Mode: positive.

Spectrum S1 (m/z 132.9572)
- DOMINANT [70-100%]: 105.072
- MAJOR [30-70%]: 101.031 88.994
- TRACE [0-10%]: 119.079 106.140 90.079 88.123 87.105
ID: Likely inorganic or metal-containing ion. A better scan would help confirm this. Confidence 0.67. tR 10.8 min.

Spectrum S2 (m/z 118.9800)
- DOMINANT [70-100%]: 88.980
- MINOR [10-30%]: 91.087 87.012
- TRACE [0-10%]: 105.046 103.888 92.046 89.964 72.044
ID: Likely inorganic or metal-containing ion. A better scan would help confirm this. Confidence 0.78. tR 10.7 min.

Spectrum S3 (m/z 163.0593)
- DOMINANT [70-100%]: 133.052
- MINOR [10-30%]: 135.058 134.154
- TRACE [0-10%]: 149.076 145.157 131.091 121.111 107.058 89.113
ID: Tentative composition C6H11O5+. A better scan would help confirm this. tR 10.7 min.

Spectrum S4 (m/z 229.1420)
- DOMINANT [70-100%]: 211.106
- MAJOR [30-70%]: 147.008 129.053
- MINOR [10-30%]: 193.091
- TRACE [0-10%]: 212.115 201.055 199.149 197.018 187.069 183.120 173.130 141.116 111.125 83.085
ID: Tentative composition C12H21O4+. A better scan would help confirm this. Some main peaks are unassigned, so the spectrum may be mixed. tR 10.7 min.

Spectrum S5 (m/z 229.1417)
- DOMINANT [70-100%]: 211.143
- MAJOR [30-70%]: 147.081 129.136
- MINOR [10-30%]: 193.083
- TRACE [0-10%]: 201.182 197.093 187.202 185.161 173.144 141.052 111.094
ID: Tentative composition C12H21O4+. A better scan would help confirm this. Some main peaks are unassigned, so the spectrum may be mixed. tR 10.8 min.

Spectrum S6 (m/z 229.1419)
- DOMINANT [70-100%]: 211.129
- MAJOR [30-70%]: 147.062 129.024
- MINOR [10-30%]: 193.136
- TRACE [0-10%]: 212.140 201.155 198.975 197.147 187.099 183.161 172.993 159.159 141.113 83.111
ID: Tentative composition C12H21O4+. A better scan would help confirm this. tR 10.7 min.

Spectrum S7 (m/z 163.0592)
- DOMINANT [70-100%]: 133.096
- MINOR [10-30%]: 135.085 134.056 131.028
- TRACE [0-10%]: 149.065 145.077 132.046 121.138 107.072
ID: Tentative composition C6H11O5+. A better scan would help confirm this. Some main peaks are unassigned, so the spectrum may be mixed. tR 10.8 min.

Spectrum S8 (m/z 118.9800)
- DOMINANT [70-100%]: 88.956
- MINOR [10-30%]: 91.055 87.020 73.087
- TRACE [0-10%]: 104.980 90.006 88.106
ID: Likely inorganic or metal-containing ion. A better scan would help confirm this. Confidence 0.78. tR 10.7 min.

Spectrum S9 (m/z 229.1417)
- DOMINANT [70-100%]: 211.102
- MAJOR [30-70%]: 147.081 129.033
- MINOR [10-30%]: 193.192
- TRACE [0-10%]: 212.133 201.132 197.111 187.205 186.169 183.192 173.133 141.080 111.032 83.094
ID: Tentative composition C12H21O4+. A better scan would help confirm this. Some main peaks are unassigned, so the spectrum may be mixed. tR 10.8 min.

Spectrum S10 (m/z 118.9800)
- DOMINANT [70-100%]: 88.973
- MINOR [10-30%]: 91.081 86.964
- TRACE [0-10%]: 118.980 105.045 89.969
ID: Likely inorganic or metal-containing ion. A better scan would help confirm this. Confidence 0.78. tR 10.7 min.

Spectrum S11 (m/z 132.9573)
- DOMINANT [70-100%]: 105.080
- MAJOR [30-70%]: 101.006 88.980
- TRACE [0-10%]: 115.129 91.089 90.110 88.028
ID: Likely inorganic or metal-containing ion. A better scan would help confirm this. Confidence 0.61. tR 10.7 min.

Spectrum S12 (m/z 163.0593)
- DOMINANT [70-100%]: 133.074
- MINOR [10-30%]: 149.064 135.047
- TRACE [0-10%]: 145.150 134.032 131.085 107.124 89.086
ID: Tentative composition C6H11O5+. A better scan would help confirm this. Some main peaks are unassigned, so the spectrum may be mixed. tR 10.7 min.

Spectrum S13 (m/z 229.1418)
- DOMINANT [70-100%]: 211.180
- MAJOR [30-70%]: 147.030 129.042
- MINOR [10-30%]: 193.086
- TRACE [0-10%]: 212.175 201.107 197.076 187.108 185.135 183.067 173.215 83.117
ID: Tentative composition C12H21O4+. A better scan would help confirm this. Some main peaks are unassigned, so the spectrum may be mixed. tR 10.7 min.

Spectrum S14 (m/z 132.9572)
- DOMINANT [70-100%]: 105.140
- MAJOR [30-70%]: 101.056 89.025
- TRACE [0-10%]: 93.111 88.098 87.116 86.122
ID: Likely inorganic or metal-containing ion. A better scan would help confirm this. Confidence 0.50. tR 10.7 min.

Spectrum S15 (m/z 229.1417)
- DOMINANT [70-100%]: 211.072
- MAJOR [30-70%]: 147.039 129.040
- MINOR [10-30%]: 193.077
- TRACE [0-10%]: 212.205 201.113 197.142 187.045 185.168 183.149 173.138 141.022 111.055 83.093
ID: Tentative composition C12H21O4+. A better scan would help confirm this. Some main peaks are unassigned, so the spectrum may be mixed. tR 10.7 min.

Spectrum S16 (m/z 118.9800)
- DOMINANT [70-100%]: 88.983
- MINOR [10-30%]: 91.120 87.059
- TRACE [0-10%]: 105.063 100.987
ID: Likely inorganic or metal-containing ion. A better scan would help confirm this. Confidence 0.78. tR 10.7 min.

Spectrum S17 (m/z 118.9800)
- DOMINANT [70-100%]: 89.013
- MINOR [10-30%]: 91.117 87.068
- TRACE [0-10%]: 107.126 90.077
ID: Likely inorganic or metal-containing ion. A better scan would help confirm this. Confidence 0.78. tR 10.8 min.

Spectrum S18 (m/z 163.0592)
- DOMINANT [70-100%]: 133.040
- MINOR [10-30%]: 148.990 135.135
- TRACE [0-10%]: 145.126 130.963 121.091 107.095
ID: Tentative composition C6H11O5+. A better scan would help confirm this. Some main peaks are unassigned, so the spectrum may be mixed. tR 10.8 min.

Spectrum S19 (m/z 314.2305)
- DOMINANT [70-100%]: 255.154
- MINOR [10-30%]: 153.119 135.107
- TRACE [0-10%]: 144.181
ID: Tentative composition C17H32NO4+. A better scan would help confirm this. Some main peaks are unassigned, so the spectrum may be mixed. tR 10.7 min.

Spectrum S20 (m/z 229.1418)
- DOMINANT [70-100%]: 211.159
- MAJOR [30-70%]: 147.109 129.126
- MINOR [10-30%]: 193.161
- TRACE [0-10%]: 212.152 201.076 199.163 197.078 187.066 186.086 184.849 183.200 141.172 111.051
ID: Tentative composition C12H21O4+. A better scan would help confirm this. Some main peaks are unassigned, so the spectrum may be mixed. tR 10.8 min.

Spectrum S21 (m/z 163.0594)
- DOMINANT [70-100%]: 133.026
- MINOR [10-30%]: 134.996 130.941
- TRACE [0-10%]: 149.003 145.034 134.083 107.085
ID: Tentative composition C6H11O5+. A better scan would help confirm this. Some main peaks are unassigned, so the spectrum may be mixed. tR 10.7 min.

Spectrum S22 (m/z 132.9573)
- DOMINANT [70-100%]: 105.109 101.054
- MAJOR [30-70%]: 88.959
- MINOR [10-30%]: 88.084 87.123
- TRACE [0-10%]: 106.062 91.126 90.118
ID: Likely inorganic or metal-containing ion. A better scan would help confirm this. Confidence 0.66. tR 10.7 min.

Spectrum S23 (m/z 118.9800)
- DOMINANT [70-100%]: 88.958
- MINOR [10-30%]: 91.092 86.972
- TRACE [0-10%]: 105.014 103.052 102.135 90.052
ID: Likely inorganic or metal-containing ion. A better scan would help confirm this. Confidence 0.78. tR 10.7 min.

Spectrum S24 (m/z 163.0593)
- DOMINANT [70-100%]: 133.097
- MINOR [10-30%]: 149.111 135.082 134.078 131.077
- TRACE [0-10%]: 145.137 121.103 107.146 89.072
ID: Tentative composition C6H11O5+. A better scan would help confirm this. Some main peaks are unassigned, so the spectrum may be mixed. tR 10.7 min.

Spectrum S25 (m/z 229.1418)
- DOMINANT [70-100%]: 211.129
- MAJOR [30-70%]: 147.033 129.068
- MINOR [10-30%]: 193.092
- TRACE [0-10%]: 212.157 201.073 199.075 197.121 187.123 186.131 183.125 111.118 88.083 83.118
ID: Tentative composition C12H21O4+. A better scan would help confirm this. tR 10.7 min.

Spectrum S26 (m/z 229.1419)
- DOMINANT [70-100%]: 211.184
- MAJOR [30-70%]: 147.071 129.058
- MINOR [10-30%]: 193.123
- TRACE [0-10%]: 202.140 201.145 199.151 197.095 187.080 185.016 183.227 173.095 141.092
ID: Tentative composition C12H21O4+. A better scan would help confirm this. Some main peaks are unassigned, so the spectrum may be mixed. tR 10.7 min.

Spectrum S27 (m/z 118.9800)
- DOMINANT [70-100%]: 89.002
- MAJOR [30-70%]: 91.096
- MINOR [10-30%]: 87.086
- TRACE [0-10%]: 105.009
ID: Likely inorganic or metal-containing ion. A better scan would help confirm this. Confidence 0.78. tR 10.8 min.

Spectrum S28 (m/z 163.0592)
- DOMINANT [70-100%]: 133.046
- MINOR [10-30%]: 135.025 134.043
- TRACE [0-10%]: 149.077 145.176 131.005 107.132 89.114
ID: Tentative composition C6H11O5+. tR 10.7 min.

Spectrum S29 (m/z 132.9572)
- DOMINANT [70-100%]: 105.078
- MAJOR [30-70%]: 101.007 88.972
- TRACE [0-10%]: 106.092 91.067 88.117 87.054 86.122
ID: Likely inorganic or metal-containing ion. A better scan would help confirm this. Confidence 0.63. tR 10.7 min.

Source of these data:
Source: Homo sapiens
Instrument: LTQ Orbitrap Velos (Thermo Scientific)
Material: maternal plasma
Title: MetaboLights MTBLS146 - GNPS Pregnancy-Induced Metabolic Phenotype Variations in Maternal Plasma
